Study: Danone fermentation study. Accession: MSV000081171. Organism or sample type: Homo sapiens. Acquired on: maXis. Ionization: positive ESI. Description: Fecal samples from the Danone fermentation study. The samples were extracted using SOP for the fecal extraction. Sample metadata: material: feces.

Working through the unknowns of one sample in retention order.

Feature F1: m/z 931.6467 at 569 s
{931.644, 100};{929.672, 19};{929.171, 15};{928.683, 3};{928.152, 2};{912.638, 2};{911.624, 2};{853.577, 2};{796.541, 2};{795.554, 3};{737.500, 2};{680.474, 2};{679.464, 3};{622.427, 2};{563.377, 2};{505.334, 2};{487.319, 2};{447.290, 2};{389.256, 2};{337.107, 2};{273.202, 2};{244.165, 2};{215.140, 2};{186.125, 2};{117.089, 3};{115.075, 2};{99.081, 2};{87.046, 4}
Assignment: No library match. Formula: undetermined. Small ions: 115.075 C6H11O2+, 99.081 C6H11O+.

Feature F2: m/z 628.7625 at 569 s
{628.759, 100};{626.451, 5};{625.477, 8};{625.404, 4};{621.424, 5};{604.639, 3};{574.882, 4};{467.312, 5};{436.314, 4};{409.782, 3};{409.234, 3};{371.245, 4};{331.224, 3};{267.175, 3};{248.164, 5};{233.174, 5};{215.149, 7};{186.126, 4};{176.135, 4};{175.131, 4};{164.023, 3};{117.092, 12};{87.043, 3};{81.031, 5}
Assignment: Likely inorganic or metal-containing ion. This scan alone may not settle the call. Confidence 0.78.

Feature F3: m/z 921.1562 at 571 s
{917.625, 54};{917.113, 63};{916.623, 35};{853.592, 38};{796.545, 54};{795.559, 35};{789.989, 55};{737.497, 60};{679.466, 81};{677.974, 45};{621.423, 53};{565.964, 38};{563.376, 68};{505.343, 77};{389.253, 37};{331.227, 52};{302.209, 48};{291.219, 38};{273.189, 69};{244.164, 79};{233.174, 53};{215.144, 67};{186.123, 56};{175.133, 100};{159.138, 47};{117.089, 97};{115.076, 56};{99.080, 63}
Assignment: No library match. Formula: undetermined. Small ions: 159.138 C9H19O2+, 115.076 C6H11O2+.

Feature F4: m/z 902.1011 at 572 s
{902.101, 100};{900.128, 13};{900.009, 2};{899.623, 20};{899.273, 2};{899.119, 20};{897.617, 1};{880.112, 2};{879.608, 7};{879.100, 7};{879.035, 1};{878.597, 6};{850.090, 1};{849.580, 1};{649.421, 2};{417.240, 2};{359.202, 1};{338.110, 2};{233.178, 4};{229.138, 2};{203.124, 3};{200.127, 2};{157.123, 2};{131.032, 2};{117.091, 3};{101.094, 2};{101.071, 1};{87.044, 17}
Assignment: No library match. Formula: undetermined. Small ions: 157.123 C9H17O2+, 117.091 C6H13O2+, 101.071 C4H9N2O+, 87.044 C4H7O2+.

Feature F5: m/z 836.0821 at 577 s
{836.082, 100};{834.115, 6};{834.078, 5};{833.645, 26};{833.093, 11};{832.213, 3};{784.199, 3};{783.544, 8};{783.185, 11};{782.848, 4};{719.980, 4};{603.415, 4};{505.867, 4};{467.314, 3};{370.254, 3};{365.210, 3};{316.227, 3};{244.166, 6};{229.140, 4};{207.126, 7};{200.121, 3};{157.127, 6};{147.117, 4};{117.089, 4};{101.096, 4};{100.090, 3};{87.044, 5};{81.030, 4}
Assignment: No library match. Formula: undetermined. Small ions: 147.117 C11H15+, 87.044 C4H7O2+.

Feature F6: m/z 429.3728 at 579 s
{429.373, 100} <C29H49O2+ precursor>;{427.299, 7};{411.366, 2};{401.343, 2};{289.217, 3} <C19H29O2+>;{219.139, 2};{206.127, 2};{205.121, 9} <C13H17O2+>;{201.130, 2};{191.106, 5} <C12H15O2+>;{177.091, 6} <C11H13O2+>;{166.094, 3};{165.091, 48} <C10H13O2+>;{164.084, 4};{163.111, 6} <C11H15O+>;{149.095, 3} <C10H13O+>;{137.097, 2} <C9H13O+>;{135.081, 2} <C9H11O+>;{122.071, 2};{95.086, 2}
Assignment: Ion C29H49O2+, likely [M+H]+ of C29H48O2; structure open. Likely class: Prenol lipids. Confidence 0.72.
Possible structures for C29H48O2 [M+H]+ (probability): C=C(C)CCCC(C)CCCC(C)CCCC1(C)CCc2c(C)c(O)c(C)c(C)c2O1 0.30; C=C(C)C(CCC(C)CCCC(C)C)CCC1(C)CCc2c(C)c(O)c(C)c(C)c2O1 0.03; something else 0.67

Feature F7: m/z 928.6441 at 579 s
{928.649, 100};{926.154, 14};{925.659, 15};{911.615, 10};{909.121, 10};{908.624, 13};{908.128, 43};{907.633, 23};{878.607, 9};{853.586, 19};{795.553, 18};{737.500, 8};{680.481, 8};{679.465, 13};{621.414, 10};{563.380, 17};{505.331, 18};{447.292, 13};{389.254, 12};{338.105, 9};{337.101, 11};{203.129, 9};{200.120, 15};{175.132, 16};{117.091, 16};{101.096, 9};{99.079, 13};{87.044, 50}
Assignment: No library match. Formula: undetermined. Losses from the precursor: NH3 to 911.615. Small ions: 117.091 C6H13O2+, 101.096 C6H13O+, 87.044 C4H7O2+.

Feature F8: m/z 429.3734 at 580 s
{429.373, 100} <C29H49O2+ precursor>;{427.304, 7};{411.361, 1};{373.308, 1};{247.166, 2};{233.155, 2};{219.138, 2} <C14H19O2+>;{205.122, 4} <C13H17O2+>;{201.127, 2};{191.107, 4};{177.091, 3} <C11H13O2+>;{175.113, 2};{173.099, 1};{166.093, 4};{165.091, 47} <C10H13O2+>;{164.082, 3};{163.112, 6} <C11H15O+>;{149.095, 3};{137.095, 2}
Assignment: Ion C29H49O2+, likely [M+H]+ of C29H48O2; structure open. Likely class: Prenol lipids. Confidence 0.72.
Possible structures for C29H48O2 [M+H]+ (probability): C=C(C)CCCC(C)CCCC(C)CCCC1(C)CCc2c(C)c(O)c(C)c(C)c2O1 0.30; C=C(C)C(CCC(C)CCCC(C)C)CCC1(C)CCc2c(C)c(O)c(C)c(C)c2O1 0.03; something else 0.67

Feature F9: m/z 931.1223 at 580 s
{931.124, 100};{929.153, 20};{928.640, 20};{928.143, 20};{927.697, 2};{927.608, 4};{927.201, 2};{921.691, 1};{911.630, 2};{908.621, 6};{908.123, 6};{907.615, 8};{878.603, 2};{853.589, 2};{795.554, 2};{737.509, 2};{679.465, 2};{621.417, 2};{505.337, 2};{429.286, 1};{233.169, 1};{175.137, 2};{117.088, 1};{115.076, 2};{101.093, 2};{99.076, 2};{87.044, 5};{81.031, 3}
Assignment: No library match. Formula: undetermined. Small ions: 115.076 C6H11O2+, 87.044 C4H7O2+.

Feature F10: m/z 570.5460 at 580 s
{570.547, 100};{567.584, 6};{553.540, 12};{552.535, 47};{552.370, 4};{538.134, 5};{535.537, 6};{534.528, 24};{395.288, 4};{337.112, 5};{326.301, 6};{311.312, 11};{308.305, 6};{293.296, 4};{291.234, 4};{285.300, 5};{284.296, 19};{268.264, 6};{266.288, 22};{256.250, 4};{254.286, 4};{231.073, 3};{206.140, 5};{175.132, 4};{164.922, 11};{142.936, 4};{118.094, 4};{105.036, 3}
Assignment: Likely the lipid Cer 35:0;O3 (C35H71NO4, [M+H]+).

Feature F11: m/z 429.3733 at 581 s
{429.373, 100} <C29H49O2+ precursor>;{427.302, 8};{303.233, 2} <C20H31O2+>;{275.203, 1};{233.153, 2} <C15H21O2+>;{219.137, 3} <C14H19O2+>;{205.121, 6} <C13H17O2+>;{203.147, 1};{191.107, 4};{177.092, 6};{175.109, 3};{166.098, 2};{165.091, 39} <C10H13O2+>;{164.082, 3};{163.110, 4};{149.094, 3};{137.096, 2} <C9H13O+>;{135.080, 2} <C9H11O+>;{81.070, 2} <C6H9+>
Assignment: Ion C29H49O2+, likely [M+H]+ of C29H48O2; structure open. Likely class: Prenol lipids. Confidence 0.72.
Possible structures for C29H48O2 [M+H]+ (probability): C=C(C)CCCC(C)CCCC(C)CCCC1(C)CCc2c(C)c(O)c(C)c(C)c2O1 0.30; C=C(C)C(CCC(C)CCCC(C)C)CCC1(C)CCc2c(C)c(O)c(C)c(C)c2O1 0.03; something else 0.67

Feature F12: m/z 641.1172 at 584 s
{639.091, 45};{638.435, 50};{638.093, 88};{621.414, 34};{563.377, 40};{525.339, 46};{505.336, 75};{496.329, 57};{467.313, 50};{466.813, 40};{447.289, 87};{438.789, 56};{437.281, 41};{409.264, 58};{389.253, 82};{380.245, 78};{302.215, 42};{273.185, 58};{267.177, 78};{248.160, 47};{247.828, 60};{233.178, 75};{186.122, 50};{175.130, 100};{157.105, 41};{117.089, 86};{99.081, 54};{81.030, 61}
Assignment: Ion formula probably C30H25O16+. This scan alone may not settle the call. Much of the strong signal is not assigned to this ion.

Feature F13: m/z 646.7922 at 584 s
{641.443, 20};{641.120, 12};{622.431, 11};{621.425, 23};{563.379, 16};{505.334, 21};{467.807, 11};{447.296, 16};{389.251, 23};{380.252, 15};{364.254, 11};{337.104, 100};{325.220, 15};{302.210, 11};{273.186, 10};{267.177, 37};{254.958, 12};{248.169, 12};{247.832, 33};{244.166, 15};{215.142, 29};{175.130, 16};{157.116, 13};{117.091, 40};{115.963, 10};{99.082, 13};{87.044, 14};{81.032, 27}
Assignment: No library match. Formula: undetermined. Small ions: 117.091 C6H13O2+, 87.044 C4H7O2+.

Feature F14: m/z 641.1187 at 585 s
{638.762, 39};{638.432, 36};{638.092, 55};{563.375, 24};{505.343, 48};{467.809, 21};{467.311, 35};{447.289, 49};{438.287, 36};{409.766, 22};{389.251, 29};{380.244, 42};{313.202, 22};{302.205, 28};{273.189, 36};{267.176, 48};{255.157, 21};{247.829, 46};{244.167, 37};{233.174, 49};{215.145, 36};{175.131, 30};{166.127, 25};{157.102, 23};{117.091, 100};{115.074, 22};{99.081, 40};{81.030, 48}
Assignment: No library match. Formula: undetermined. Small ions: 117.091 C6H13O2+.

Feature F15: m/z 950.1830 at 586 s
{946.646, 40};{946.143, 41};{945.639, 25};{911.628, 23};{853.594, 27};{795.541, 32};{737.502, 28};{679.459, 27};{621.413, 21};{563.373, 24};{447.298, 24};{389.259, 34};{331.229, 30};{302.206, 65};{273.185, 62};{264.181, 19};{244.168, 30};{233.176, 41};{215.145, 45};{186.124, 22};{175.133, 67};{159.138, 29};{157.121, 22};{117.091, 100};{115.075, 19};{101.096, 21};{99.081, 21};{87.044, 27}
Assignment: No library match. Formula: undetermined. Small ions: 159.138 C9H19O2+, 115.075 C6H11O2+, 101.096 C6H13O+, 99.081 C6H11O+, 87.044 C4H7O2+.

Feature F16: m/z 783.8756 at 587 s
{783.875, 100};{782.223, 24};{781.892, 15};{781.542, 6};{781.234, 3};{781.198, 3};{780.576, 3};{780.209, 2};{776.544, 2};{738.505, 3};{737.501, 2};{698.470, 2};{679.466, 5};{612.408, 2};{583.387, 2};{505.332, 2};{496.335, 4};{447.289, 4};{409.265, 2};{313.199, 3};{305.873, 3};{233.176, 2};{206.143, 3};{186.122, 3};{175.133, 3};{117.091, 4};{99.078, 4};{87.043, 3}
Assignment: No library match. Formula: undetermined. Small ions: 117.091 C6H13O2+, 87.043 C4H7O2+.

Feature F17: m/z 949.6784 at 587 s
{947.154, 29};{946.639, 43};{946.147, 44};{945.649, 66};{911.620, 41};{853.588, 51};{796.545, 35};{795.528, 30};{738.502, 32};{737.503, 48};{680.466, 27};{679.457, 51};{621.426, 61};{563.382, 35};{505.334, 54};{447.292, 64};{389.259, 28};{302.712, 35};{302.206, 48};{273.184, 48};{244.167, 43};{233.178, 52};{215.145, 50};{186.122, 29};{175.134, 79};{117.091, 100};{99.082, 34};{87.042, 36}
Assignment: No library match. Formula: undetermined. Small ions: 117.091 C6H13O2+.

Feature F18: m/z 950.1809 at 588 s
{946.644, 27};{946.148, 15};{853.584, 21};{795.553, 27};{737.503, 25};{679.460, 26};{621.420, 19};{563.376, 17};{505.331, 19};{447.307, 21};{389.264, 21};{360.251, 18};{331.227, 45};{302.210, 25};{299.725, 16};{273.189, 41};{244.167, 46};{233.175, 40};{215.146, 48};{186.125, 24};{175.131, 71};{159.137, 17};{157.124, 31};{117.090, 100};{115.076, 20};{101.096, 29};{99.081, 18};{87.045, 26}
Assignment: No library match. Formula: undetermined. Small ions: 115.076 C6H11O2+, 101.096 C6H13O+, 99.081 C6H11O+, 87.045 C4H7O2+.

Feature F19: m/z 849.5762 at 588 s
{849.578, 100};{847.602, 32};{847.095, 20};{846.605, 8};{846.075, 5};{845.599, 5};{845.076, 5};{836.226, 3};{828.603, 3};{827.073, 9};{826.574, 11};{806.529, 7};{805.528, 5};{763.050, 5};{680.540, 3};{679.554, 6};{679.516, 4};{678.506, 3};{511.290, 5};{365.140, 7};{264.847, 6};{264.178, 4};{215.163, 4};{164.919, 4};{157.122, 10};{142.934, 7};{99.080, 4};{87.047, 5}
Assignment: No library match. Formula: undetermined. Small ions: 99.080 C6H11O+.
